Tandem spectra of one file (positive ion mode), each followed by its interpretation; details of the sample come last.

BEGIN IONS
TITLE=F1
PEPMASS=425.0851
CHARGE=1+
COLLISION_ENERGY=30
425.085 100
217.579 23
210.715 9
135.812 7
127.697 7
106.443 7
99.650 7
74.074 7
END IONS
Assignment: Composition C17H22KO10+; not identified further. This ion alone may not settle the call. Eluted at 183 s.

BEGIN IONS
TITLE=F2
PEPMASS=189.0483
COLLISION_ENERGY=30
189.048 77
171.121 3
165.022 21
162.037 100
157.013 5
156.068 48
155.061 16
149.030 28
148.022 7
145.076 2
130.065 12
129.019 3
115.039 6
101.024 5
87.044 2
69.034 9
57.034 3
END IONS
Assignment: Ion C10H9N2S+, likely [M+H]+ of C10H8N2S; structure open. Eluted at 173 s.
Peak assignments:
m/z 189.048 precursor
m/z 162.037 C9H8NS+ loss of HCN
m/z 156.068 C10H8N2+•
m/z 155.061 C10H7N2+ loss of H2S
m/z 149.030 C8H7NS+•
m/z 148.022 C8H6NS+ loss of C2H3N
m/z 130.065 C9H8N+ loss of CHNS

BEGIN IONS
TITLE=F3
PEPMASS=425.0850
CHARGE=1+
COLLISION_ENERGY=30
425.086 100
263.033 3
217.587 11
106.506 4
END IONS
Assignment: Composition C17H22KO10+; not identified further. This ion alone may not settle the call. Eluted at 179 s.

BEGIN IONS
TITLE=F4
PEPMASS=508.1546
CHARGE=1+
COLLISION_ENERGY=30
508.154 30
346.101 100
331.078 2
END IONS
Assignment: Ion formula probably C26H26N3O6S+. Eluted at 169 s.
Peak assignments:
m/z 508.154 precursor
m/z 346.101 C20H16N3OS+ loss of C6H10O5

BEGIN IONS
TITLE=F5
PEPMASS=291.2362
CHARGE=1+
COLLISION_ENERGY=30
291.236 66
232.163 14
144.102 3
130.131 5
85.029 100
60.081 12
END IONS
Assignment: Mass differences fit C3H9N to 232.163. Fragments with one fitting formula: 85.029 C4H5O2+, 60.081 C3H10N+. Possible markers: 85.029 (the acylcarnitine marker). Formula: undetermined. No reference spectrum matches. Eluted at 172 s.

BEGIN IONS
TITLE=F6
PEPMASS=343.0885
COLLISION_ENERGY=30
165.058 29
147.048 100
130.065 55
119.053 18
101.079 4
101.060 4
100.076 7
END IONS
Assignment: Fragments with one fitting formula: 130.065 C9H8N+, 100.076 C5H10NO+. Possible markers: 130.065 (indole methylene). Formula: undetermined. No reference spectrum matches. Eluted at 182 s.

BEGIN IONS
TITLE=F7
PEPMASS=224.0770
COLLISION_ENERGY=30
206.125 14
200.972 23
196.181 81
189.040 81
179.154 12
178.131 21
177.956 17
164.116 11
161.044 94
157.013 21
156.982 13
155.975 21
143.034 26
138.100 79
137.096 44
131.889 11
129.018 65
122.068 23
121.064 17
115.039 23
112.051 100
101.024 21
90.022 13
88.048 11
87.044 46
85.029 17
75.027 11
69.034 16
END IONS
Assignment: Composition C7H14NO7+; not identified further. A better scan would help confirm this. Eluted at 169 s.

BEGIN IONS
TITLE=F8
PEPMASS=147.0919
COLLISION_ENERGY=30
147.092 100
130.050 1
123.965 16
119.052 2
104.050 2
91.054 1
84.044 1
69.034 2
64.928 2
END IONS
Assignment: Ion formula probably C9H11N2+. This ion alone may not settle the call. The spectrum may be mixed. Eluted at 170 s.

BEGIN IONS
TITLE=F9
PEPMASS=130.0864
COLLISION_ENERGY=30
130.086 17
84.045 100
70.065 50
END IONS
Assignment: Ion C6H12NO2+, likely [M+H]+ of C6H11NO2; structure open. The spectrum may be mixed. Eluted at 177 s.
Peak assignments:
m/z 130.086 precursor
m/z 84.045 C4H6NO+ loss of C2H6O
m/z 70.065 C4H8N+ loss of C2H4O2

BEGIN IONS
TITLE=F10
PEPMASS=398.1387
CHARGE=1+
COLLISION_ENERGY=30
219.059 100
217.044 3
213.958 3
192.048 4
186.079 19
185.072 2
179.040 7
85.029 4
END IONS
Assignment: Ion C17H24N3O6S+, likely [M+NH4]+ of C17H20N2O6S; structure open. Eluted at 171 s.
Peak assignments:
m/z 219.059 C11H11N2OS+ loss of C6H13NO5
m/z 192.048 C10H10NOS+
m/z 186.079 C11H10N2O+•
m/z 85.029 C4H5O2+

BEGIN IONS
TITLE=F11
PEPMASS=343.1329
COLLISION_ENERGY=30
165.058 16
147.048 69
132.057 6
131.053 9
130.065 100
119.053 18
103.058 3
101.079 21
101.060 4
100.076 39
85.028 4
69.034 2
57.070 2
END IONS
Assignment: Ion C15H23N2O5S+, likely [M+NH4]+ of C15H19NO5S; structure open. The spectrum may be mixed. Eluted at 184 s.
Peak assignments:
m/z 165.058 C6H13O3S+ loss of C9H10N2O2
m/z 147.048 C6H11O2S+ loss of C9H12N2O3
m/z 131.053 C6H11OS+
m/z 130.065 C9H8N+
m/z 119.053 C5H11OS+
m/z 100.076 C5H10NO+
Ranked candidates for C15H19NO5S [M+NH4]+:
OCC1OC(SCc2c[nH]c3ccccc23)C(O)C(O)C1O (in silico): 0.19
other: 0.81

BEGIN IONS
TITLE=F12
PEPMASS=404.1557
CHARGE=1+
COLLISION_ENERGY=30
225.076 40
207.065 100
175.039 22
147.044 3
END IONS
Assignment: Tentatively Sinapic acid O-glucoside, COc1cc(C=CC(=O)O)cc(OC)c1OC1OC(CO)C(O)C(O)C1O or a related isomer (C17H22O10, [M+NH4]+). Eluted at 178 s.
Peak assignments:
m/z 225.076 C11H13O5+ loss of C6H13NO5
m/z 207.065 C11H11O4+ loss of C6H15NO6
m/z 175.039 C10H7O3+
Ranked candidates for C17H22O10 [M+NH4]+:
Sinapic acid O-glucoside, COc1cc(C=CC(=O)O)cc(OC)c1OC1OC(CO)C(O)C(O)C1O: 0.38
Sinapoylhexoside, COc1cc(C=CC(=O)OC2OC(CO)C(O)C(O)C2O)cc(OC)c1O: 0.38
other: 0.24

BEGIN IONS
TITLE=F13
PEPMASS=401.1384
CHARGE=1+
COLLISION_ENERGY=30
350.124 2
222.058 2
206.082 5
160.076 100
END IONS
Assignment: Ion C17H25N2O7S+, likely [M+NH4]+ of C17H21NO7S; structure open. Eluted at 171 s.
Peak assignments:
m/z 206.082 C11H12NO3+ loss of C6H13NO4S
m/z 160.076 C10H10NO+

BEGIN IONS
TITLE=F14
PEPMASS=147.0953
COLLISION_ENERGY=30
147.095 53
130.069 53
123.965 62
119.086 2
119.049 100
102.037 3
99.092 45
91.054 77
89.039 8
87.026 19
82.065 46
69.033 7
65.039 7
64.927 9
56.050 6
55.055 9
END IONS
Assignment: Ion C6H15N2S+, likely [M+H]+ of C6H14N2S; structure open. The spectrum may be mixed. Eluted at 180 s.

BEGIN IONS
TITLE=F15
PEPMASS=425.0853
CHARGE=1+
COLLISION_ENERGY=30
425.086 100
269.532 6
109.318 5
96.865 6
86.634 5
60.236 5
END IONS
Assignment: Composition C17H22KO10+; not identified further. This ion alone may not settle the call. Eluted at 172 s.

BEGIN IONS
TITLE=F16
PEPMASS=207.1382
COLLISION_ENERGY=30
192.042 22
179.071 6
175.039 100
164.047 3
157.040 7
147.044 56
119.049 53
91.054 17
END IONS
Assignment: Ion formula probably C13H19O2+. Possibly formed in the source. Some main peaks are unassigned, so the spectrum may be mixed. The spectrum may be mixed. Eluted at 180 s.

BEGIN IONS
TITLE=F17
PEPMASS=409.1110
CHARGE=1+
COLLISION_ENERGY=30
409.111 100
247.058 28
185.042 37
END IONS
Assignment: Tentatively Sinapoylhexoside, COc1cc(C=CC(=O)OC2OC(CO)C(O)C(O)C2O)cc(OC)c1O or a related isomer (C17H22O10, [M+Na]+). Eluted at 178 s.
Peak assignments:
m/z 409.111 precursor
m/z 247.058 C11H12NaO5+ loss of C6H10O5
m/z 185.042 C6H10NaO5+
Ranked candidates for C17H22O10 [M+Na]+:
Sinapoylhexoside, COc1cc(C=CC(=O)OC2OC(CO)C(O)C(O)C2O)cc(OC)c1O: 0.13
Sinapic acid O-glucoside, COc1cc(C=CC(=O)O)cc(OC)c1OC1OC(CO)C(O)C(O)C1O: 0.07
other: 0.80

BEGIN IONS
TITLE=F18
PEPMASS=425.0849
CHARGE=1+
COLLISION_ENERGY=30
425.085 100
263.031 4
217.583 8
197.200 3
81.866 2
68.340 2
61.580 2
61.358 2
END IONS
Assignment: Composition C17H22KO10+; not identified further. This ion alone may not settle the call. Eluted at 175 s.

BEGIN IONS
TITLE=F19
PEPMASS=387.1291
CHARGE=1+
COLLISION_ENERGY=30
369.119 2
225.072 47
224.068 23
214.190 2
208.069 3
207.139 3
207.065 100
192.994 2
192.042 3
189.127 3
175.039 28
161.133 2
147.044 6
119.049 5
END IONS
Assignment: Tentatively Sinapoylhexoside, COc1cc(C=CC(=O)OC2OC(CO)C(O)C(O)C2O)cc(OC)c1O or a related isomer (C17H22O10, [M+H]+). Eluted at 175 s.
Peak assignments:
m/z 224.068 C11H12O5+•
m/z 207.065 C11H11O4+ loss of C6H12O6
m/z 175.039 C10H7O3+
m/z 147.044 C9H7O2+
m/z 119.049 C8H7O+
Ranked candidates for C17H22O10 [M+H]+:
Sinapoylhexoside, COc1cc(C=CC(=O)OC2OC(CO)C(O)C(O)C2O)cc(OC)c1O: 0.25
Sinapic acid O-glucoside, COc1cc(C=CC(=O)O)cc(OC)c1OC1OC(CO)C(O)C(O)C1O: 0.05
other: 0.70

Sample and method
Source: Arabidopsis thaliana
Mass spectrometer: Thermo Q Exactive HF hybrid Orbitrap
Run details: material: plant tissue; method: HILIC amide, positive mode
Study: Arabidopsis Nit1 knockout metabolomics
Accession: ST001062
